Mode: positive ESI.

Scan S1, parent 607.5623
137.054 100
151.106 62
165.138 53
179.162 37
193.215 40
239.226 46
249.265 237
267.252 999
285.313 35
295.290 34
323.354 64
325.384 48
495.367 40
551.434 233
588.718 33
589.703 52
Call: Ion formula C39H75O4+; adduct and structure open. This scan alone may not settle the call. Retention time: 3917 s.

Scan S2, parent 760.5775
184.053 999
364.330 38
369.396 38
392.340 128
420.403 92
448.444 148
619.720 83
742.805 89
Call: Tentative composition C42H83NO8P+. This scan alone may not settle the call. Retention time: 3931 s.

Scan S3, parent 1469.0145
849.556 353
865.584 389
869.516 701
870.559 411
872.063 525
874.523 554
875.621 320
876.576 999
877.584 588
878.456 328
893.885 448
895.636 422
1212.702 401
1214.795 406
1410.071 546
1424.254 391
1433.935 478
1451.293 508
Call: Tentative composition C81H148NO17P2+. This scan alone may not settle the call. Much of the strong signal is not assigned to this ion. Retention time: 3925 s.

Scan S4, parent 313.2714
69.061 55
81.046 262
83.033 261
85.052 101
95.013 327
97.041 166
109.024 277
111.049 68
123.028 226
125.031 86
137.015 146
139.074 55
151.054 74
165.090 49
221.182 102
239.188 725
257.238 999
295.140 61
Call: Tentative composition C19H37O3+. This scan alone may not settle the call. Much of the strong signal is not assigned to this ion. Retention time: 3923 s.

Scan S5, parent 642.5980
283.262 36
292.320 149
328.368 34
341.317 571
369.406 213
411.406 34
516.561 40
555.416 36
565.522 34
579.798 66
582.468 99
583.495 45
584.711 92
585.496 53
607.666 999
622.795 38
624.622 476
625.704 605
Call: Tentative composition C39H80NO5+. Retention time: 3920 s.

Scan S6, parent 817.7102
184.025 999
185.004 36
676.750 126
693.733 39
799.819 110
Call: Tentative composition C47H98N2O6P+. Another ion of the same compound would help confirm this. Retention time: 3929 s.

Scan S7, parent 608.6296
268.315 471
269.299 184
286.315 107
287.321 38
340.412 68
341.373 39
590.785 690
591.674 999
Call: Ion formula C40H82NO2+; adduct and structure open. This scan alone may not settle the call. Much of the strong signal is not assigned to this ion. Retention time: 3936 s.

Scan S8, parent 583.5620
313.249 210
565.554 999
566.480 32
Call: Tentative composition C37H75O4+. This scan alone may not settle the call. Estimated probability 0.83. Retention time: 3919 s.
Peaks: 565.554 C37H73O3+ (H2O lost)

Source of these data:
Species: Homo sapiens
Acquired on: LTQ Orbitrap Velos
Study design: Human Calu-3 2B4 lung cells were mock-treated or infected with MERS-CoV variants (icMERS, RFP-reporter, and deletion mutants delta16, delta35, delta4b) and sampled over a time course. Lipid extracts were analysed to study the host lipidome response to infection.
Treatment: MERS-CoV expressing RFP infection
Method: lipidomics, positive mode
Material: Calu-3 2B4 cells
Time: 3 hours
Project: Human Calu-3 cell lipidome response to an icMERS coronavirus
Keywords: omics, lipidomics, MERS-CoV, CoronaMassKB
